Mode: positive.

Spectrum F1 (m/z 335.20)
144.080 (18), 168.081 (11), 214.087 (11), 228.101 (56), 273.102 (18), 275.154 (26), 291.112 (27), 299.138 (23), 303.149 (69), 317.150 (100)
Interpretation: Reads as calcium adduct ion (CaC17H31N2O2+). Retention time: 1.9 min.

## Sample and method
Organism: Catharanthus roseus
Mass spectrometer: LTQ Orbitrap Elite
Sample metadata: material: petal; extract: methanol crude extract; method: positive mode, targeted MS/MS precursors 335, 337, 349, 457
Project: Vinca alkaloid analysis of the petal of Catharanthus roseus by LC-ESI-Orbitrap
Repository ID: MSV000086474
